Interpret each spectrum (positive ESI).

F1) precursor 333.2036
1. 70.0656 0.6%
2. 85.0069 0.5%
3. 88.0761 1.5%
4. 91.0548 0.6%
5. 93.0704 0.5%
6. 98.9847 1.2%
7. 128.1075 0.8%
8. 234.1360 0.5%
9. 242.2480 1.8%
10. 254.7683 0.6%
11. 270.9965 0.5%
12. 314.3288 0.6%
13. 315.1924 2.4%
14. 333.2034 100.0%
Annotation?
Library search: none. No formula scored well. Losses from the precursor: H2O to 315.1924. Small ions: 128.1075 C7H14NO+, 93.0704 C7H9+, 91.0548 C7H7+, 88.0761 C4H10NO+, 70.0656 C4H8N+. Commonly read as 91.0548 (benzyl or tropylium), 70.0656 (proline immonium), though other structures fit. Collision energy 27.5.

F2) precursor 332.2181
1. 69.0707 5.8% <C5H9+>
2. 72.0815 2.6%
3. 84.0815 4.2% <C5H10N+>
4. 86.0971 100.0% <C5H12N+>
5. 87.1003 2.0%
6. 98.9847 9.6%
7. 170.1176 7.8% <C9H16NO2+ (C6H14N2O3 lost)>
8. 199.1806 29.8% <C11H23N2O+ (C4H7NO4 lost)>
9. 219.1341 4.9% <C9H19N2O4+ (C6H11NO lost)>
10. 227.1754 16.1% <C12H23N2O2+ (C3H7NO3 lost)>
11. 314.2327 5.1%
What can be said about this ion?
Ion C15H30N3O5+, likely [M+H]+ of C15H29N3O5; structure open. Likely class: Polypeptides. Collision energy 27.5.
Chance of each structure for C15H29N3O5 [M+H]+: Ile-Ile-Ser, CCC(C)C(N)C(=O)NC(C(=O)NC(CO)C(=O)O)C(C)CC 0.09; Ile-Leu-Ser, CCC(C)C(N)C(=O)NC(CC(C)C)C(=O)NC(CO)C(=O)O 0.08; Leu-Ile-Ser, CCC(C)C(NC(=O)C(N)CC(C)C)C(=O)NC(CO)C(=O)O 0.07; Leu-Leu-Ser, CC(C)CC(N)C(=O)NC(CC(C)C)C(=O)NC(CO)C(=O)O 0.05; not listed 0.71

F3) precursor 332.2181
1. 58.0659 2.8%
2. 60.0453 14.0% <C2H6NO+>
3. 86.0971 67.9% <C5H12N+>
4. 87.0558 10.6% <C3H7N2O+>
5. 98.0605 2.2%
6. 98.9846 75.4%
7. 100.9888 3.0%
8. 116.0708 3.6%
9. 128.1071 9.6% <C7H14NO+>
10. 132.1017 6.1% <C6H14NO2+>
11. 144.1016 4.0% <C7H14NO2+ (C8H16N2O3 lost)>
12. 173.1285 100.0% <C8H17N2O2+ (C7H13NO3 lost)>
13. 174.1322 2.8%
14. 176.9891 8.5%
15. 177.9921 2.0%
16. 201.1234 32.0% <C9H17N2O3+ (C6H13NO2 lost)>
17. 296.2217 6.2%
18. 314.2328 8.0%
What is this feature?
[M+H]+ of C15H29N3O5; a weak lead is Ser-Ile-Leu, CCC(C)C(NC(=O)C(N)CO)C(=O)NC(CC(C)C)C(=O)O or something close to it. Likely class: Carboxylic acids and derivatives. Collision energy 27.5.
Chance of each structure for C15H29N3O5 [M+H]+: Ser-Ile-Ile, CCC(C)C(NC(=O)C(NC(=O)C(N)CO)C(C)CC)C(=O)O 0.16; Ser-Ile-Leu, CCC(C)C(NC(=O)C(N)CO)C(=O)NC(CC(C)C)C(=O)O 0.10; Ser-Leu-Leu, CC(C)CC(NC(=O)C(CC(C)C)NC(=O)C(N)CO)C(=O)O 0.04; Ser-Leu-Ile, CCC(C)C(NC(=O)C(CC(C)C)NC(=O)C(N)CO)C(=O)O 0.04; not listed 0.66

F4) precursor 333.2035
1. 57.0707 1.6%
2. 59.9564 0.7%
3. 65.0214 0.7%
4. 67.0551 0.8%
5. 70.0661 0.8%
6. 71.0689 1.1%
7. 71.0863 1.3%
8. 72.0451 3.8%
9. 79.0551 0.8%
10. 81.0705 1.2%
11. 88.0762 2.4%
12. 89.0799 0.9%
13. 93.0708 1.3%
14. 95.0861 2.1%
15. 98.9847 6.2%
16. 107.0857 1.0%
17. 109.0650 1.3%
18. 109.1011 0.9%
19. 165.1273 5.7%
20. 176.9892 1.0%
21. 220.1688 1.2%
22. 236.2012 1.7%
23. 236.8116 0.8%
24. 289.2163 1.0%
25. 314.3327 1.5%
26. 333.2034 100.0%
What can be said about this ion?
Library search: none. No formula scored well. Small ions: 165.1273 C11H17O+, 109.1011 C8H13+, 109.0650 C7H9O+, 107.0857 C8H11+, 95.0861 C7H11+, 88.0762 C4H10NO+, 81.0705 C6H9+. Collision energy 27.5.

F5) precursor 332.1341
1. 67.0551 2.5%
2. 69.0344 5.9% <C4H5O+>
3. 72.0816 4.1% <C4H10N+>
4. 81.0341 2.3%
5. 84.0813 2.5%
6. 85.0290 6.8% <C4H5O2+>
7. 86.0971 2.5%
8. 97.0291 3.3%
9. 98.9846 28.8%
10. 106.0655 4.5% <C7H8N+>
11. 108.0812 100.0% <C7H10N+>
12. 123.0554 4.7%
13. 123.0681 3.7%
14. 124.0759 15.0% <C7H10NO+>
15. 129.1024 2.2%
16. 134.0601 11.2% <C8H8NO+ (C6H14O7 lost)>
17. 136.0620 6.4%
18. 136.0758 14.0% <C8H10NO+ (C6H12O7 lost)>
19. 152.0706 69.0% <C8H10NO2+ (C6H12O6 lost)>
20. 153.0741 2.0%
21. 170.0813 9.6% <C8H12NO3+ (C6H10O5 lost)>
22. 176.9893 2.3%
23. 314.1233 38.2% <C14H20NO7+ (H2O lost)>
24. 332.1339 65.2% <precursor>
What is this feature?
[M+H]+ of C14H21NO8; a weak lead is Pyridoxine + O-Hex, Cc1ncc(COC2OC(CO)C(O)C(O)C2O)c(CO)c1O or something close to it. Likely class: Pyridines and derivatives. Collision energy 27.5.
Chance of each structure for C14H21NO8 [M+H]+: Pyridoxine + O-Hex, Cc1ncc(COC2OC(CO)C(O)C(O)C2O)c(CO)c1O 0.24; Cc1ncc(COCC2OC(O)C(O)C(O)C2O)c(CO)c1O 0.06; Cc1ncc(COC2(CO)OC(CO)C(O)C2O)c(CO)c1O 0.04; not listed 0.66

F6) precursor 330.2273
1. 56.0499 1.7%
2. 58.0660 27.9% <C3H8N+>
3. 67.0547 1.3%
4. 70.0659 2.1%
5. 72.0815 3.7% <C4H10N+>
6. 79.0549 3.0% <C6H7+>
7. 81.0702 1.8%
8. 84.0811 1.3%
9. 88.0759 1.3%
10. 91.0548 3.5% <C7H7+>
11. 93.0705 7.1% <C7H9+>
12. 98.9846 42.1%
13. 105.0699 1.4%
14. 107.0856 1.3%
15. 108.0810 2.8% <C7H10N+>
16. 110.0965 2.3%
17. 119.0856 1.5%
18. 126.0910 1.3%
19. 128.1070 3.0% <C7H14NO+>
20. 135.0804 2.2%
21. 144.1021 3.5% <C7H14NO2+ (C10H18O3 lost)>
22. 174.9926 2.3%
23. 176.9890 3.3%
24. 276.1960 3.9% <C17H26NO2+ (3 H2O lost)>
25. 294.2063 8.8% <C17H28NO3+ (2 H2O lost)>
26. 312.2167 60.9% <C17H30NO4+ (H2O lost)>
27. 313.2199 4.5%
28. 330.2273 100.0% <precursor>
Annotation?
Tentative composition C17H32NO5+. Collision energy 27.5.

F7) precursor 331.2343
1. 56.0503 2.2%
2. 70.0659 6.9% <C4H8N+>
3. 72.0816 10.4% <C4H10N+>
4. 84.0450 4.1% <C4H6NO+>
5. 84.0814 100.0% <C5H10N+>
6. 86.0971 25.5% <C5H12N+>
7. 98.9847 50.9%
8. 101.1078 4.9% <C5H13N2+>
9. 108.0812 15.7% <C7H10N+>
10. 124.0760 2.2%
11. 129.1024 77.6% <C6H13N2O+>
12. 130.0500 3.4%
13. 130.0865 4.3% <C6H12NO2+>
14. 136.0622 9.4%
15. 137.0661 6.4%
16. 147.0766 5.1% <C5H11N2O3+ (C10H20N2O lost)>
17. 147.1131 4.7% <C6H15N2O2+ (C9H16N2O2 lost)>
18. 152.0707 11.7% <C8H10NO2+ (C7H21N3O2 lost)>
19. 157.1336 4.4% <C8H17N2O+ (C7H14N2O3 lost)>
20. 174.9929 2.8%
21. 176.9901 4.1%
22. 197.1648 3.7%
23. 200.1392 6.5% <C9H18N3O2+ (C6H13NO2 lost)>
24. 219.0201 4.1%
25. 242.1862 3.4%
26. 260.1972 2.3%
27. 314.1254 6.4%
28. 331.2360 28.8% <precursor>
What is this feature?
[M+H]+ of C15H30N4O4; a weak lead is Lys-Ala-Leu, CC(C)CC(NC(=O)C(C)NC(=O)C(N)CCCCN)C(=O)O or something close to it. Likely class: Polypeptides. Collision energy 27.5.
Chance of each structure for C15H30N4O4 [M+H]+: Lys-Ala-Ile, CCC(C)C(NC(=O)C(C)NC(=O)C(N)CCCCN)C(=O)O 0.30; Lys-Ala-Leu, CC(C)CC(NC(=O)C(C)NC(=O)C(N)CCCCN)C(=O)O 0.12; Lys-Ile-Ala, CCC(C)C(NC(=O)C(N)CCCCN)C(=O)NC(C)C(=O)O 0.05; not listed 0.53

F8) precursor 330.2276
1. 56.0504 1.5%
2. 58.0660 13.6% <C3H8N+>
3. 67.0551 2.0% <C5H7+>
4. 70.0659 1.7%
5. 72.0815 3.4% <C4H10N+>
6. 79.0549 1.5%
7. 81.0706 1.7%
8. 82.0658 1.3%
9. 84.0814 3.1% <C5H10N+>
10. 91.0549 1.5%
11. 93.0702 2.2% <C7H9+>
12. 95.0860 1.9%
13. 96.0813 3.2% <C6H10N+>
14. 98.9846 49.0%
15. 108.0812 6.1% <C7H10N+>
16. 110.0968 1.5%
17. 126.0915 7.5% <C7H12NO+>
18. 144.1019 28.7% <C7H14NO2+ (C10H18O3 lost)>
19. 174.9922 2.1%
20. 176.9893 2.6%
21. 232.2065 1.4%
22. 250.2164 2.8% <C16H28NO+ (CH4O4 lost)>
23. 268.2269 2.6% <C16H30NO2+ (CH2O3 lost)>
24. 276.1956 2.6% <C17H26NO2+ (3 H2O lost)>
25. 294.2065 12.4% <C17H28NO3+ (2 H2O lost)>
26. 312.2170 18.3% <C17H30NO4+ (H2O lost)>
27. 312.2531 2.0%
28. 330.2274 100.0% <precursor>
Best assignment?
Tentative composition C17H32NO5+. Collision energy 27.5.

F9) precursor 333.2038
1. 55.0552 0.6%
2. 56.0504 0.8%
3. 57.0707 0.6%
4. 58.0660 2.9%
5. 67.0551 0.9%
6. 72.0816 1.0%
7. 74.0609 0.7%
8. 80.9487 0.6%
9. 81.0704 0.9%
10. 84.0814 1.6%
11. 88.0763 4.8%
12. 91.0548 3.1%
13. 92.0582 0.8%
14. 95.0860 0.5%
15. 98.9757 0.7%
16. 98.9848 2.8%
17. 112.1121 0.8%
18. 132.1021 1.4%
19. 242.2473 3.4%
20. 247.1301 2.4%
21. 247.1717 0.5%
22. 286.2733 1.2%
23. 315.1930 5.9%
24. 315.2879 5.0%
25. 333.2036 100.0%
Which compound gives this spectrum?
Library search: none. No formula scored well. Losses from the precursor: H2O to 315.1930. Small ions: 132.1021 C6H14NO2+, 112.1121 C7H14N+, 95.0860 C7H11+, 91.0548 C7H7+, 88.0763 C4H10NO+, 84.0814 C5H10N+, 81.0704 C6H9+. Commonly read as 91.0548 (benzyl or tropylium), 84.0814 (lysine or pipecolate immonium), though other structures fit. Collision energy 27.5.

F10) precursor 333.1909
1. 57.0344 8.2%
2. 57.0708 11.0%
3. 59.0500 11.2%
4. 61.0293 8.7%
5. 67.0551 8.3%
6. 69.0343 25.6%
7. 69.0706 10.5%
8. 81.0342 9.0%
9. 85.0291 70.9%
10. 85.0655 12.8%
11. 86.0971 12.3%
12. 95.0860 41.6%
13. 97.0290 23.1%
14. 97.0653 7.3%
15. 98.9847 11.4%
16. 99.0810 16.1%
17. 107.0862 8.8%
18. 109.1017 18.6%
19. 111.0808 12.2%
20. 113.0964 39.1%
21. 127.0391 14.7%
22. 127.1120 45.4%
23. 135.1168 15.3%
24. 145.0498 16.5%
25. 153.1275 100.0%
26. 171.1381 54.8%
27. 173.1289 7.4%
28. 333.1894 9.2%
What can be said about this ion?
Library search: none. No formula scored well. Losses from the precursor: C6H10O5 to 171.1381, C6H12O6 to 153.1275. Small ions: 173.1289 C8H17N2O2+, 171.1381 C10H19O2+, 153.1275 C10H17O+, 145.0498 C6H9O4+, 135.1168 C10H15+, 127.1120 C8H15O+, 127.0391 C6H7O3+, 113.0964 C7H13O+, 111.0808 C7H11O+, 109.1017 C8H13+, 107.0862 C8H11+, 99.0810 C6H11O+, 97.0653 C6H9O+, 97.0290 C5H5O2+, 95.0860 C7H11+, 86.0971 C5H12N+. Collision energy 27.5.

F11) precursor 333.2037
1. 69.0704 5.4% <C5H9+>
2. 71.0499 4.5% <C4H7O+>
3. 80.9486 6.3%
4. 82.9454 3.1%
5. 83.0501 3.3% <C5H7O+>
6. 91.0548 3.7% <C7H7+>
7. 97.0652 3.1% <C6H9O+>
8. 98.9847 14.0%
9. 115.0757 5.8% <C6H11O2+>
10. 117.0698 3.3% <C9H9+>
11. 127.1413 2.6%
12. 193.8522 2.6%
13. 286.9997 3.0%
14. 310.0386 2.8%
15. 315.1924 27.0% <C18H28NaO3+ (H2O lost)>
16. 327.7877 2.8%
17. 333.2032 100.0% <precursor>
Annotation?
Tentative composition C18H30NaO4+. The call may need more than this one scan. Collision energy 27.5.

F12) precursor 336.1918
1. 86.0971 100.0% <C5H12N+>
2. 103.0548 3.0%
3. 120.0810 88.3% <C8H10N+>
4. 121.0845 2.3%
5. 132.1019 2.3%
6. 143.1180 84.6% <C7H15N2O+ (C10H11NO3 lost)>
7. 144.1216 2.5%
8. 166.0864 37.5% <C9H12NO2+ (C8H14N2O2 lost)>
9. 171.1129 24.8% <C8H15N2O2+ (C9H11NO2 lost)>
10. 177.1023 19.6% <C10H13N2O+ (C7H13NO3 lost)>
11. 205.0973 5.6% <C11H13N2O2+ (C6H13NO2 lost)>
12. 309.0751 5.0%
Annotation?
[M+H]+ of C17H25N3O4; a weak lead is Gly-Leu-Phe, CC(C)CC(NC(=O)CN)C(=O)NC(Cc1ccccc1)C(=O)O or something close to it. Collision energy 27.5.
Chance of each structure for C17H25N3O4 [M+H]+: Gly-Leu-Phe, CC(C)CC(NC(=O)CN)C(=O)NC(Cc1ccccc1)C(=O)O 0.29; Gly-Phe-Leu, CC(C)CC(NC(=O)C(Cc1ccccc1)NC(=O)CN)C(=O)O 0.05; Gly-Phe-Ile, CCC(C)C(NC(=O)C(Cc1ccccc1)NC(=O)CN)C(=O)O 0.05; Gly-Ile-Phe, CCC(C)C(NC(=O)CN)C(=O)NC(Cc1ccccc1)C(=O)O 0.05; not listed 0.56

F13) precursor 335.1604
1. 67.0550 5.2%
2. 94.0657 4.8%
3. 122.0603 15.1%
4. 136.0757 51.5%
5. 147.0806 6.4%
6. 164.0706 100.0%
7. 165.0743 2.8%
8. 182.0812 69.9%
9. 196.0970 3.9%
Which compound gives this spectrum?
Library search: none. Tentative formulas, best first: C17H23N2O5+, score 0.87. If right, neutral C17H22N2O5, [M+H]+. If C17H23N2O5+: fragment formulas: 182.0812 C9H12NO3+, 164.0706 C9H10NO2+, 147.0806 C10H11O+, 136.0757 C8H10NO+, 122.0603 C7H8NO+, 94.0657 C6H8N+, 67.0550 C5H7+. Collision energy 27.5.

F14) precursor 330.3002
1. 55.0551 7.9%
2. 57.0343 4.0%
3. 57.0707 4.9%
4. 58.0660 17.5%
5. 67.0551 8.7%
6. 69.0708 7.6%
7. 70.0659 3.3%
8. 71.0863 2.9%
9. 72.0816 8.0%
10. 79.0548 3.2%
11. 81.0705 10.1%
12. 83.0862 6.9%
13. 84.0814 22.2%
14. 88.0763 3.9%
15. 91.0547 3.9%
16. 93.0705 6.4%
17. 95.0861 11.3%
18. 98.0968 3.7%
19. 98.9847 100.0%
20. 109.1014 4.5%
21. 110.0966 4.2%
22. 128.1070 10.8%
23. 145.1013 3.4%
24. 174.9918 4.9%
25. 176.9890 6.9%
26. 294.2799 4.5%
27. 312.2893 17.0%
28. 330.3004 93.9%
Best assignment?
Ion C19H40NO3+, likely [M+H]+ of C19H39NO3; structure open. Collision energy 27.5.

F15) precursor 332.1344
1. 70.0659 8.7% <C4H8N+>
2. 72.0816 31.8% <C4H10N+>
3. 79.0549 24.2% <C6H7+>
4. 81.0706 60.2% <C6H9+>
5. 84.0451 31.8% <C4H6NO+>
6. 84.0815 28.9% <C5H10N+>
7. 85.0291 16.9% <C4H5O2+>
8. 86.0971 100.0% <C5H12N+>
9. 96.0813 9.5% <C6H10N+>
10. 97.0653 15.2% <C6H9O+>
11. 98.9847 52.1%
12. 102.0554 34.5% <C4H8NO2+>
13. 104.0711 11.9% <C4H10NO2+>
14. 109.0654 14.9% <C7H9O+>
15. 124.0760 21.0% <C7H10NO+>
16. 125.0600 11.7% <C7H9O2+>
17. 129.1025 11.0%
18. 132.1021 22.1% <C6H14NO2+>
19. 152.0707 60.5% <C8H10NO2+ (C6H12O6 lost)>
20. 153.0547 34.1% <C8H9O3+ (C6H13NO5 lost)>
21. 155.0815 11.9%
22. 170.0813 85.7% <C8H12NO3+ (C6H10O5 lost)>
23. 173.0923 20.0%
24. 201.0872 20.5%
25. 201.1236 9.7%
26. 203.1391 12.6%
27. 243.1343 7.8%
28. 314.2314 14.5%
Which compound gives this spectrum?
Ion C14H22NO8+, likely [M+H]+ of C14H21NO8; structure open. Collision energy 27.5.
Chance of each structure: O=C1NC(=O)C2C(OC3OC(CO)C(O)C(O)C3O)CCCC12 as [M+H]+ 0.31; O=C1CC2C=C(OC3OC(CO)C(O)C(O)C3O)C=CC2O1 as [M+NH4]+ 0.04; Cc1ccc(C(=O)OC2OC(CO)C(O)C(O)C2O)cc1O as [M+NH4]+ 0.03; not listed 0.62

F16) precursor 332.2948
1. 55.0552 2.0% <C4H7+>
2. 56.0503 0.9%
3. 57.0343 0.9%
4. 58.0660 5.2% <C3H8N+>
5. 67.0550 3.3% <C5H7+>
6. 69.0706 1.8% <C5H9+>
7. 70.0659 3.0% <C4H8N+>
8. 71.0737 0.7%
9. 72.0816 2.6% <C4H10N+>
10. 79.0549 0.7%
11. 81.0706 3.8% <C6H9+>
12. 84.0814 8.7% <C5H10N+>
13. 88.0762 1.1% <C4H10NO+>
14. 91.0548 21.2% <C7H7+>
15. 92.0579 0.5%
16. 95.0860 2.9% <C7H11+>
17. 96.0814 0.6%
18. 97.1018 0.7%
19. 98.0968 1.3% <C6H12N+>
20. 105.0705 1.4% <C8H9+>
21. 109.1015 1.5% <C8H13+>
22. 112.1124 6.4% <C7H14N+>
23. 117.0703 1.5% <C9H9+>
24. 131.0857 2.0% <C10H11+>
25. 286.2524 0.7%
26. 314.2840 23.5% <C22H36N+ (H2O lost)>
27. 315.2864 1.9%
28. 332.2945 100.0% <precursor>
Which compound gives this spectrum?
[M+H]+ of C22H37NO; a weak lead is 1,2-dimethyl-6-(9-phenylnonyl)piperidin-3-ol, CC1C(O)CCC(CCCCCCCCCc2ccccc2)N1C or something close to it. Collision energy 27.5.
Chance of each structure for C22H37NO [M+H]+: 1,2-dimethyl-6-(9-phenylnonyl)piperidin-3-ol, CC1C(O)CCC(CCCCCCCCCc2ccccc2)N1C 0.32; not listed 0.68

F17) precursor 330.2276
1. 56.0502 0.8%
2. 58.0660 14.6% <C3H8N+>
3. 67.0550 0.7%
4. 70.0659 0.9%
5. 72.0815 1.8% <C4H10N+>
6. 79.0547 1.0%
7. 81.0703 1.2% <C6H9+>
8. 84.0814 3.6% <C5H10N+>
9. 88.0763 0.6%
10. 91.0547 1.3% <C7H7+>
11. 93.0703 1.0%
12. 96.0813 1.1%
13. 98.0968 0.7%
14. 98.9846 8.8%
15. 100.0761 0.6%
16. 108.0813 4.3% <C7H10N+>
17. 110.0970 1.4% <C7H12N+>
18. 126.0914 7.1% <C7H12NO+>
19. 128.1073 1.2% <C7H14NO+>
20. 133.1010 0.6%
21. 144.1019 29.7% <C7H14NO2+ (C10H18O3 lost)>
22. 145.1048 0.8%
23. 268.2267 0.9%
24. 276.1947 1.3%
25. 286.2370 0.7%
26. 294.2060 3.4% <C17H28NO3+ (2 H2O lost)>
27. 312.2169 8.8% <C17H30NO4+ (H2O lost)>
28. 330.2273 100.0% <precursor>
What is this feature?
Tentative composition C17H32NO5+. Collision energy 27.5.

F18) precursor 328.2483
1. 55.0551 10.0% <C4H7+>
2. 57.0343 2.4% <C3H5O+>
3. 67.0550 3.8% <C5H7+>
4. 69.0342 1.6% <C4H5O+>
5. 69.0706 2.6% <C5H9+>
6. 72.0816 4.0%
7. 79.0549 5.0% <C6H7+>
8. 81.0705 4.5% <C6H9+>
9. 83.0499 1.2% <C5H7O+>
10. 83.0862 8.1% <C6H11+>
11. 91.0550 1.6% <C7H7+>
12. 93.0704 3.2% <C7H9+>
13. 95.0861 1.4% <C7H11+>
14. 97.0654 2.6% <C6H9O+>
15. 97.1017 16.5% <C7H13+>
16. 98.0969 15.8%
17. 98.9847 25.1%
18. 99.0811 1.1% <C6H11O+>
19. 105.0705 1.1% <C8H9+>
20. 107.0859 4.9% <C8H11+>
21. 125.0963 14.3% <C8H13O+>
22. 135.0807 1.8% <C9H11O+ (C9H23NO3 lost)>
23. 142.1227 12.7%
24. 174.9925 2.6%
25. 176.9895 1.1%
26. 189.1122 4.5% <C9H17O4+ (C9H17N lost)>
27. 310.2378 3.5% <C18H32NO3+ (H2O lost)>
28. 328.2480 100.0% <precursor>
What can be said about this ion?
Composition C18H34NO4+; not identified further. Collision energy 27.5.

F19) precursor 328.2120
1. 56.0504 3.5%
2. 58.0660 8.0% <C3H8N+>
3. 69.0707 2.8%
4. 70.0659 21.9% <C4H8N+>
5. 72.0815 4.0% <C4H10N+>
6. 79.0551 3.3%
7. 81.0706 3.3%
8. 82.0658 6.9% <C5H8N+>
9. 84.0814 5.7% <C5H10N+>
10. 86.0972 2.5%
11. 93.0704 2.7%
12. 95.0733 3.1%
13. 98.0969 2.4%
14. 98.9847 85.0%
15. 108.0812 16.5% <C7H10N+>
16. 110.0968 77.9% <C7H12N+>
17. 126.0916 15.1% <C7H12NO+>
18. 128.1072 5.8% <C7H14NO+>
19. 136.0759 2.2%
20. 144.1020 82.3% <C7H14NO2+ (C10H16O3 lost)>
21. 169.1335 5.0%
22. 170.1176 100.0% <C9H16NO2+ (C8H14O3 lost)>
23. 171.1210 2.3%
24. 174.9921 8.3%
25. 176.9898 3.6%
26. 197.1287 4.1%
27. 268.1903 3.9%
28. 328.2119 99.4% <precursor>
Best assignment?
Tentative composition C17H30NO5+. Collision energy 27.5.

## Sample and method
Organism listed for the study: Pinellia ternata
Acquired on: Q Exactive
Study: Reference metabolome of Pinellia ternata, several tissues, redundant spectra removed
